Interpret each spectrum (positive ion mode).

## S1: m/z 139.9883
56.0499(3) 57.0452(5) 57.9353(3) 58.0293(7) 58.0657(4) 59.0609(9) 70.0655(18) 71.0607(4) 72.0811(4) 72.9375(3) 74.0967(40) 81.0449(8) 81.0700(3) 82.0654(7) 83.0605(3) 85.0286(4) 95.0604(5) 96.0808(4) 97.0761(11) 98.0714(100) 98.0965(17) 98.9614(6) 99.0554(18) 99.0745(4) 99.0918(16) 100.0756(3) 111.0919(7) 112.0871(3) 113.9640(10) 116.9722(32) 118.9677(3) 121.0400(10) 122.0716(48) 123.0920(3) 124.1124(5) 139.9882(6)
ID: No confident formula. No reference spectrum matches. RT = 6.9 min

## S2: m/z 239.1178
55.0548(2)[C4H7+] 57.0704(2)[C4H9+] 57.9287(2) 60.0448(5)[C2H6NO+] 62.0838(2) 69.0702(7)[C5H9+] 71.0859(2) 73.0287(5) 80.0497(3)[C5H6N+] 83.0856(5) 89.0597(10) 90.9767(37) 94.0652(3)[C6H8N+] 95.0856(3)[C7H11+] 97.1012(3) 100.1121(11) 111.1169(3) 118.0653(12)[C8H8N+] 123.0805(9)[C8H11O+] 133.0862(6) 135.1171(4) 146.0603(38)[C9H8NO+ loss of C6H7N] 147.0683(29)[C9H9NO+•] 159.7993(3) 160.0757(4)[C10H10NO+ loss of C5H5N] 167.1543(4) 175.1189(3) 193.8873(3) 195.1234(3) 197.0733(2) 198.0914(7)[C13H12NO+ loss of C2H3N] 198.2225(6) 211.1232(7)[C14H15N2+ loss of CO] 222.0914(4)[C15H12NO+ loss of NH3] 224.0944(5)[C14H12N2O+•] 239.1178(100)[C15H15N2O+ (precursor)]
ID: Ion C15H15N2O+, likely [M+H]+ of C15H14N2O; structure open. A better scan would help confirm this. (p = 0.86). RT = 6.9 min.
Structure candidates for C15H14N2O [M+H]+, most likely first: 1-methyl-3-(pyridin-4-ylmethyl)-3H-indol-2-one, CN1C(=O)C(Cc2ccncc2)c2ccccc21 (0.09); 1-methyl-3-(pyridin-3-ylmethyl)-3H-indol-2-one, CN1C(=O)C(Cc2cccnc2)c2ccccc21 (0.03); not listed (0.88)

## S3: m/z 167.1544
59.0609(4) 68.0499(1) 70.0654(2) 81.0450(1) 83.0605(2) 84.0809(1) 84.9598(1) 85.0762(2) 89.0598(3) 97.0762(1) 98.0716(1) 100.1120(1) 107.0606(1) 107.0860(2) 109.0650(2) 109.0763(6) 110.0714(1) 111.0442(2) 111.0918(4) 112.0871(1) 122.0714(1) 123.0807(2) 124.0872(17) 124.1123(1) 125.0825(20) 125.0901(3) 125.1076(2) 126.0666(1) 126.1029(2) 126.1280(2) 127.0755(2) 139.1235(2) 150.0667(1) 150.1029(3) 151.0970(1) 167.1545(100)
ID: Best ion formula, uncertain: C10H19N2+. This spectrum alone may not be enough to confirm it. RT = 7.0 min

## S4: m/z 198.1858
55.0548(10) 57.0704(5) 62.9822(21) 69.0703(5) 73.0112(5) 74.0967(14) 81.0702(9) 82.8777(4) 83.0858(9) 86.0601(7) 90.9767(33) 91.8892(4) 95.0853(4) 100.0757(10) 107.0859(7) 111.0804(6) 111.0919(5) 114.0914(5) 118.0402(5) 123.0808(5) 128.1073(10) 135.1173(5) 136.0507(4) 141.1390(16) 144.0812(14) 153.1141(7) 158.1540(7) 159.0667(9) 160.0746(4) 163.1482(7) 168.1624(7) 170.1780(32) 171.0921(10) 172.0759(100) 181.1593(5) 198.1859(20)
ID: Ion formula C12H24NO+; adduct and structure open. A better scan would help confirm this. Much of the strong signal is not assigned to this ion. RT = 7.0 min

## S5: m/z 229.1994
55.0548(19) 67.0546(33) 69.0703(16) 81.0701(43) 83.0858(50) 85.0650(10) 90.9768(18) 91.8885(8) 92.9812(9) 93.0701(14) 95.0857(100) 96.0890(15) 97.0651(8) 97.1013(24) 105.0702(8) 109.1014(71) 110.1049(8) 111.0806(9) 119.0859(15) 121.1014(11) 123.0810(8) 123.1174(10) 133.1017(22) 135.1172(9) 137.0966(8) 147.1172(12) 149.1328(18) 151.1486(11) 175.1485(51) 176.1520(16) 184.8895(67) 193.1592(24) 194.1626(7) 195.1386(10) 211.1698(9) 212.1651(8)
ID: Ion formula C13H26NO2+; adduct and structure open. What was isolated is the M+1 isotope of that ion. (p = 0.97). RT = 7.0 min

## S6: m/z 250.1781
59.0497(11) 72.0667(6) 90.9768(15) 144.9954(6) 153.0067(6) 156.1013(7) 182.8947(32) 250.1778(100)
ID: Ion formula C13H25NNaO2+; adduct and structure open. Another ion of the same compound would help confirm this. RT = 7.0 min

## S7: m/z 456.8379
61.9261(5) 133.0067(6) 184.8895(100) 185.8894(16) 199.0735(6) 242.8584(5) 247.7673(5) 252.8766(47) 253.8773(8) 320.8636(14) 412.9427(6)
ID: Reads as inorganic or metal-containing ion. (p = 0.80). RT = 7.1 min

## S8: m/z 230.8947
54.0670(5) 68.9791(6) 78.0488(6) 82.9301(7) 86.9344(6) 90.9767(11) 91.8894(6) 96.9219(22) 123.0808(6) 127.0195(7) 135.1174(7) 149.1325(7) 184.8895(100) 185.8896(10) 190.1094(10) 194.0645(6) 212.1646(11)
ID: Reads as inorganic or metal-containing ion. (p = 0.80). RT = 7.1 min

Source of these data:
Mass spectrometer: Q Exactive
Run type: blank
Dataset: Mono-Colonized GF Reporter Mice
MassIVE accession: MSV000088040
